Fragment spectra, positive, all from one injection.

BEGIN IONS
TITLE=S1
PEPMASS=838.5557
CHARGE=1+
184.0732 100
86.0968 50 C5H12N+
124.9998 22
146.9817 10 C2H5NaO4P+
71.0735 7
60.0814 6 C3H10N+
778.6057 6
81.0703 4 C6H9+
98.9844 4
185.0769 4
67.0548 4 C5H7+
END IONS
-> Ion formula probably C44H82NNaO10P+. Likely class: Glycerophospholipids. This ion alone may not settle the call. tR 201 s.

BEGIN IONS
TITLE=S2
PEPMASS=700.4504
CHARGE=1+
86.0968 100 C5H12N+
641.3776 68 C32H59NaO9P+ (C3H9N lost)
184.0732 64
146.9816 55 C2H5NaO4P+
517.3857 40 C30H54NaO5+
700.4500 32 precursor
67.0548 32 C5H7+
642.3808 21
109.1013 19 C8H13+
124.9998 16
71.0735 16
57.0706 14 C4H9+
81.0703 12 C6H9+
518.3892 11
95.0858 10 C7H11+
71.0861 8 C5H11+
55.0549 6 C4H7+
643.3666 5
85.1017 5 C6H13+
56.0501 5 C3H6N+
83.0860 4 C6H11+
60.0814 4 C3H10N+
END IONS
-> Probably PC 27:1;O, C35H68NO9P, as [M+Na]+. tR 194 s.

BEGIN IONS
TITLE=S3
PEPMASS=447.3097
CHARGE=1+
95.0858 100 C7H11+
303.2310 74 C20H31O2+
81.0703 18 C6H9+
294.3145 15
109.1013 15 C8H13+
67.0548 14 C5H7+
69.0705 13 C5H9+
304.2346 11
57.0706 11 C4H9+
93.0701 10 C7H9+
123.1166 8 C9H15+
55.0549 8 C4H7+
321.2417 7 C20H33O3+
131.0857 7 C10H11+
96.0890 6
83.0857 6 C6H11+
69.9758 6
145.1012 6 C11H13+
79.0548 6 C6H7+
207.2100 5
113.0001 5
127.0755 5 C7H11O2+
END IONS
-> Ion formula probably C27H43O5+. tR 194 s.
Chance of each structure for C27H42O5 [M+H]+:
  CC(C)CCCC(C)C1CCC2C(=CC(=O)OC3(C)CCC(O)CC3=O)C(=O)CCC21C, p=0.25
  not listed, p=0.75

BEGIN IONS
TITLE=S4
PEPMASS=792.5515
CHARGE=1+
184.0731 100 C5H15NO4P+
651.5331 53
86.0968 32 C5H12N+
91.0545 27 C7H7+
124.9998 23 C2H6O4P+
652.5364 21
67.0548 20 C5H7+
57.0706 18 C4H9+
81.0703 17 C6H9+
79.0547 17 C6H7+
185.0767 15
95.0858 15 C7H11+
93.0702 12 C7H9+
71.0861 12 C5H11+
105.0701 10 C8H9+
117.0700 9 C9H9+
131.0855 8 C10H11+
60.0814 7 C3H10N+
69.0704 7 C5H9+
85.1016 6 C6H13+
119.0856 6 C9H11+
653.5441 6
END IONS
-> Ion formula probably C45H79NO8P+. tR 195 s.

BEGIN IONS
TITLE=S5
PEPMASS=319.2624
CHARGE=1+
319.2627 100 precursor
95.0858 88 C7H11+
81.0703 70 C6H9+
93.0702 69 C7H9+
67.0548 56 C5H7+
121.1012 45 C9H13+
79.0547 44 C6H7+
107.0857 38 C8H11+
105.0701 33 C8H9+
91.0545 29 C7H7+
109.1013 27 C8H13+
69.0704 27 C5H9+
119.0856 26 C9H11+
135.1168 22 C10H15+
55.0549 22 C4H7+
133.1010 20 C10H13+
287.2358 20
83.0859 17 C6H11+
131.0856 14 C10H11+
147.1165 14 C11H15+
303.2303 14
57.0706 13 C4H9+
END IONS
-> A weak lead: FA 20:3;O methyl ester, C21H36O3, [M+H-H2O]+. tR 196 s.

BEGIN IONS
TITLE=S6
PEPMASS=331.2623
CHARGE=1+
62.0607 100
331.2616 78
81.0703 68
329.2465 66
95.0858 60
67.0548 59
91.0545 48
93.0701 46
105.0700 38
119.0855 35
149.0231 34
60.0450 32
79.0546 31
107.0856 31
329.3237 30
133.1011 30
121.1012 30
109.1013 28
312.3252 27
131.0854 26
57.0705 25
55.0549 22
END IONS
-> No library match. No formula scored well. Low-mass fragments fit 133.1011 C10H13+, 131.0854 C10H11+, 121.1012 C9H13+, 119.0855 C9H11+, 109.1013 C8H13+, 107.0856 C8H11+, 105.0700 C8H9+, 95.0858 C7H11+, 93.0701 C7H9+, 91.0545 C7H7+, 81.0703 C6H9+, 79.0546 C6H7+, 67.0548 C5H7+, 62.0607 C2H8NO+, 60.0450 C2H6NO+, 57.0705 C4H9+, 55.0549 C4H7+. Possible markers: 91.0545 (benzyl or tropylium). tR 198 s.

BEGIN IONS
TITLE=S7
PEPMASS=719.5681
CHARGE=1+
184.0731 100 C5H15NO4P+
86.0968 28 C5H12N+
124.9998 20 C2H6O4P+
60.0814 6 C3H10N+
185.0768 5
577.5150 5
END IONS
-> Likely formula C39H79N2O7P ([M+H]+, ion C39H80N2O7P+). tR 202 s.

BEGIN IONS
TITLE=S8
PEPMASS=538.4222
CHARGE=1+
104.1072 100 C5H14NO+
184.0732 35 C5H15NO4P+
86.0968 32 C5H12N+
124.9998 20 C2H6O4P+
538.4283 19 precursor
60.0814 13 C3H10N+
71.0735 5
105.1104 4
END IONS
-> Likely formula C28H60NO6P ([M+H]+, ion C28H61NO6P+). Likely class: Glycerophospholipids. tR 193 s.

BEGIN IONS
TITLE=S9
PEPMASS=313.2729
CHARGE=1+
313.2732 100 precursor
57.0706 61 C4H9+
81.0703 55 C6H9+
95.0857 54 C7H11+
69.0704 52 C5H9+
71.0860 42 C5H11+
83.0859 41 C6H11+
55.0549 40 C4H7+
67.0547 40 C5H7+
62.0607 34
263.2364 30 C18H31O+ (CH6O2 lost)
91.0545 28 C7H7+
97.1014 28 C7H13+
245.2259 23 C18H29+ (CH8O3 lost)
109.1013 23 C8H13+
85.1015 19 C6H13+
57.0341 17 C3H5O+
93.0703 17 C7H9+
296.3302 16
121.1014 14 C9H13+
311.3143 14
133.1012 12 C10H13+
END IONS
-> A weak lead: FA 18:1;O methyl ester, C19H36O3, [M+H]+. tR 193 s.

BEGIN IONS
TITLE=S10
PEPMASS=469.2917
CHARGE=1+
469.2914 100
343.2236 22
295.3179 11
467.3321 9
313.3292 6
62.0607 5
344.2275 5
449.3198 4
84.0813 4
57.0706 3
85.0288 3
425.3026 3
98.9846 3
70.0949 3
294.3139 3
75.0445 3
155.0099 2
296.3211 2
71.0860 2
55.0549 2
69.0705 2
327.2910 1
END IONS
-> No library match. No formula scored well. Mass differences fit CO2 to 425.3026. Low-mass fragments fit 85.0288 C4H5O2+, 84.0813 C5H10N+, 75.0445 C3H7O2+, 71.0860 C5H11+, 69.0705 C5H9+, 62.0607 C2H8NO+, 57.0706 C4H9+, 55.0549 C4H7+. Possible markers: 84.0813 (lysine or pipecolate immonium). tR 193 s.

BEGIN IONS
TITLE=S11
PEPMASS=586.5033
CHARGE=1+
60.0451 100 C2H6NO+
299.1382 97
104.1072 61 C5H14NO+
108.0810 40 C7H10N+
278.2472 29 C18H32NO+
529.3630 24
86.0969 23 C5H12N+
300.1415 22
81.0703 18 C6H9+
380.3142 16
67.0548 15 C5H7+
95.0859 14 C7H11+
79.0547 14 C6H7+
69.0704 14 C5H9+
314.2687 12 C18H36NO3+
57.0706 12 C4H9+
55.0549 11 C4H7+
91.0545 11 C7H7+
83.0859 11 C6H11+
550.4812 9
271.1446 9
71.0860 9 C5H11+
END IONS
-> A weak lead: Cer 34:1;O5, C34H67NO6, [M+H]+. tR 201 s.

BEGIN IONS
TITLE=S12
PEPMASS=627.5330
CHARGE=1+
341.3041 100 C21H41O3+
91.0546 77 C7H7+
57.0705 72 C4H9+
67.0548 69 C5H7+
95.0858 63 C7H11+
81.0703 61 C6H9+
627.5333 58 precursor
71.0861 46 C5H11+
79.0547 44 C6H7+
105.0701 37 C8H9+
93.0702 32 C7H9+
69.0704 28 C5H9+
119.0855 28 C9H11+
55.0549 25 C4H7+
85.1015 25 C6H13+
109.1013 22 C8H13+
342.3078 22
83.0859 18 C6H11+
133.1010 17 C10H13+
203.1793 16 C15H23+
117.0699 16 C9H9+
97.1014 15 C7H13+
END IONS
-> Ion formula probably C41H71O4+. tR 193 s.

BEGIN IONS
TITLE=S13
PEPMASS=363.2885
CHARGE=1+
363.2881 100 precursor
123.0804 42 C8H11O+
179.1428 42 C12H19O+
81.0703 15 C6H9+
95.0858 14 C7H11+
69.0704 13 C5H9+
109.0649 11 C7H9O+
67.0548 9 C5H7+
157.1010 8 C12H13+
55.0549 8 C4H7+
93.0702 7 C7H9+
79.0546 7 C6H7+
107.0856 6 C8H11+
180.1462 5
57.0704 5 C4H9+
307.2252 5
121.1012 5 C9H13+
91.0543 5 C7H7+
83.0859 5 C6H11+
105.0702 5 C8H9+
109.1013 5 C8H13+
119.0856 4 C9H11+
END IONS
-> Tentatively methyl 11-(3,4-dimethyl-5-pentylfuran-2-yl)undec-10-enoate, CCCCCc1oc(C=CCCCCCCCCC(=O)OC)c(C)c1C or a related isomer (C23H38O3, [M+H]+). Likely class: Fatty Acyls. tR 199 s.
Chance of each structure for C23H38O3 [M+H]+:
  methyl 11-(3,4-dimethyl-5-pentylfuran-2-yl)undec-10-enoate, CCCCCc1oc(C=CCCCCCCCCC(=O)OC)c(C)c1C, p=0.55
  not listed, p=0.45

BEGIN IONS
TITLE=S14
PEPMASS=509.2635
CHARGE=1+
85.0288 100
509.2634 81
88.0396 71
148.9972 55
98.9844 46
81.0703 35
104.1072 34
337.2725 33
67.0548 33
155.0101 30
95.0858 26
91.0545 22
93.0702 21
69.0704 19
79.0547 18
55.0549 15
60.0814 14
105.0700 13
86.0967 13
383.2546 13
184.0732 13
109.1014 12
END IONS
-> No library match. No formula scored well. Low-mass fragments fit 109.1014 C8H13+, 105.0700 C8H9+, 104.1072 C5H14NO+, 95.0858 C7H11+, 93.0702 C7H9+, 91.0545 C7H7+, 88.0396 C3H6NO2+, 86.0967 C5H12N+, 85.0288 C4H5O2+, 81.0703 C6H9+, 79.0547 C6H7+, 69.0704 C5H9+, 67.0548 C5H7+, 60.0814 C3H10N+, 55.0549 C4H7+. Possible markers: 104.1072 (choline), 91.0545 (benzyl or tropylium), 85.0288 (the acylcarnitine marker). tR 200 s.

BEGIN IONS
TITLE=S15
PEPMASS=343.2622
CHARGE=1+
341.3042 100
57.0706 52 C4H9+
71.0861 31 C5H11+
95.0858 20 C7H11+
81.0703 19 C6H9+
67.0548 17 C5H7+
343.2627 17 precursor
85.1016 15 C6H13+
69.0704 13 C5H9+
55.0549 11 C4H7+
57.0342 10 C3H5O+
91.0545 10 C7H7+
83.0860 9 C6H11+
131.0855 9 C10H11+
109.1014 9 C8H13+
62.0607 8
117.0699 8 C9H9+
93.0702 8 C7H9+
97.1014 7 C7H13+
324.3615 7
79.0547 7 C6H7+
105.0701 7 C8H9+
END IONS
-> Ion formula C23H35O2+; adduct and structure open. Likely class: Fatty Acyls. tR 193 s.

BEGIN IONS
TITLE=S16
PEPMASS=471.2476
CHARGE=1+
471.2471 100 precursor
134.9816 32 CH5NaO4P+
98.9844 19
81.0703 15 C6H9+
67.0548 15 C5H7+
469.2880 14
155.0101 14
95.0859 13 C7H11+
183.0414 13
337.2723 9 C19H38NaO3+
69.0704 9 C5H9+
93.0703 8 C7H9+
343.2225 7
91.0546 7 C7H7+
55.0549 6 C4H7+
79.0547 6 C6H7+
287.2362 5
133.1011 5 C10H13+
112.9999 5
57.0341 5 C3H5O+
105.0701 5 C8H9+
119.0855 5 C9H11+
END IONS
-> Likely formula C22H41O7P ([M+Na]+, ion C22H41NaO7P+). tR 200 s.
Chance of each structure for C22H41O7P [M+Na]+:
  CCCCCC=CCC=CCCCCCCCC(=O)OCC(O)COP(=O)(O)OC, p=0.48
  CCCCCC=CCC=CCCCCCCCC(=O)OC(CO)COP(=O)(O)OC (in silico), p=0.04
  not listed, p=0.48

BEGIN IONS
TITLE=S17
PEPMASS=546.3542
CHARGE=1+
104.1072 100 C5H14NO+
487.2788 30 C23H45NaO7P+ (C3H9N lost)
546.3510 26 precursor
86.0968 24 C5H12N+
146.9816 14 C2H5NaO4P+
62.0607 11 C2H8NO+
133.1010 9 C10H13+
488.2815 6
57.0706 6 C4H9+
341.3049 6 C21H41O3+
60.0815 5 C3H10N+
184.0732 5
105.1104 4
71.0735 4
END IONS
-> Likely formula C26H54NO7P ([M+Na]+, ion C26H54NNaO7P+). Likely class: Glycerophospholipids. tR 194 s.

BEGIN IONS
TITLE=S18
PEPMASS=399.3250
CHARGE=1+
173.0958 100 C12H13O+
191.1064 81 C12H15O2+
399.3246 62 precursor
381.3142 41 C27H41O+ (H2O lost)
175.1116 27 C12H15O+
184.0731 22
145.1010 15 C11H13+
69.0704 12 C5H9+
95.0857 12 C7H11+
382.3185 11
174.0992 11
192.1098 9
264.2677 9
81.0703 9 C6H9+
57.0706 7 C4H9+
147.0800 7 C10H11O+
83.0859 7 C6H11+
109.1013 6 C8H13+
215.1431 6 C15H19O+
213.1270 6 C15H17O+
105.0700 6 C8H9+
158.0722 6
END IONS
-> Likely formula C27H42O2 ([M+H]+, ion C27H43O2+). Likely class: Steroids and steroid derivatives. tR 199 s.
Chance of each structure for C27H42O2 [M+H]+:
  CC(C)CCCC(C)C1CCC2C3=C(CCC21C)C1(C)CCC(O)CC1=CC3=O, p=0.44
  CC1=C(C=CC2=CCCC3(C)C2CCC3C(C)CCCC(C)C)CC(O)CC1=O, p=0.07
  not listed, p=0.49

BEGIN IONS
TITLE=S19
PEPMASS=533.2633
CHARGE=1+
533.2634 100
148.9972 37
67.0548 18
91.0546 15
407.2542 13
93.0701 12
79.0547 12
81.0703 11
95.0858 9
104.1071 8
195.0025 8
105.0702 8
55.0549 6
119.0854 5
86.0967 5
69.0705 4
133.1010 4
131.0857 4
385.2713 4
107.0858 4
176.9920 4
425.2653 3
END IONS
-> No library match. No formula scored well. Low-mass fragments fit 133.1010 C10H13+, 131.0857 C10H11+, 119.0854 C9H11+, 107.0858 C8H11+, 105.0702 C8H9+, 104.1071 C5H14NO+, 95.0858 C7H11+, 93.0701 C7H9+, 91.0546 C7H7+, 86.0967 C5H12N+, 81.0703 C6H9+, 79.0547 C6H7+, 69.0705 C5H9+, 67.0548 C5H7+, 55.0549 C4H7+. Possible markers: 104.1071 (choline), 91.0546 (benzyl or tropylium). tR 200 s.

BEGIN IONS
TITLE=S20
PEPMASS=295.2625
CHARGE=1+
81.0703 100 C6H9+
95.0858 92 C7H11+
67.0548 83 C5H7+
69.0704 77 C5H9+
83.0860 53 C6H11+
55.0549 51 C4H7+
97.1015 51 C7H13+
109.1013 44 C8H13+
57.0706 38 C4H9+
245.2260 35 C18H29+ (CH6O2 lost)
263.2363 34 C18H31O+ (CH4O lost)
256.2629 33
93.0701 28 C7H9+
71.0861 23 C5H11+
121.1013 22 C9H13+
79.0547 22 C6H7+
123.1169 21 C9H15+
135.1168 20 C10H15+
107.0857 19 C8H11+
111.1170 18 C8H15+
119.0854 17 C9H11+
133.1010 16 C10H13+
END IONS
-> A weak lead: FA 18:1;O methyl ester, C19H36O3, [M+H-H2O]+. tR 196 s.

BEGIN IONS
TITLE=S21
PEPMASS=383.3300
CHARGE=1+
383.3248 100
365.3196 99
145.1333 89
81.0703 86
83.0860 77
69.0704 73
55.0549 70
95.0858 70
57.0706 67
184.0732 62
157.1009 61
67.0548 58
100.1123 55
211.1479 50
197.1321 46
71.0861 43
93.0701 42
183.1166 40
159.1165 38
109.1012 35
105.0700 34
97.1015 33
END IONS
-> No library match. No formula scored well. Mass differences fit H2O to 365.3196. Low-mass fragments fit 159.1165 C12H15+, 157.1009 C12H13+, 109.1012 C8H13+, 105.0700 C8H9+, 100.1123 C6H14N+, 97.1015 C7H13+, 95.0858 C7H11+, 93.0701 C7H9+, 83.0860 C6H11+, 81.0703 C6H9+, 71.0861 C5H11+, 69.0704 C5H9+, 67.0548 C5H7+, 57.0706 C4H9+, 55.0549 C4H7+. tR 193 s.

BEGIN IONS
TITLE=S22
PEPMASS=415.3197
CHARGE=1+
61.0113 100
415.3199 86 precursor
95.0858 78 C7H11+
81.0703 47 C6H9+
399.3650 40
69.0704 35 C5H9+
67.0548 31 C5H7+
109.1013 30 C8H13+
57.0706 30 C4H9+
397.3094 27 C27H41O2+ (H2O lost)
93.0702 24 C7H9+
83.0860 23 C6H11+
119.0856 22 C9H11+
55.0549 22 C4H7+
107.0857 21 C8H11+
71.0861 19 C5H11+
413.3237 19
60.0451 19
97.1014 19 C7H13+
105.0700 17 C8H9+
369.3148 15 C26H41O+ (CH2O2 lost)
351.3586 14
END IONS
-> Ion formula C27H43O3+; adduct and structure open. tR 199 s.

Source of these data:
Sample origin: Mus musculus
MS platform: Q Exactive Plus
This injection: time: 17 days after infection; method: C8 column, positive mode, Q Exactive Plus; strain: C3H/HeJ; treatment: infected, vehicle (water); material: oesophagus; health: acute Chagas disease
Data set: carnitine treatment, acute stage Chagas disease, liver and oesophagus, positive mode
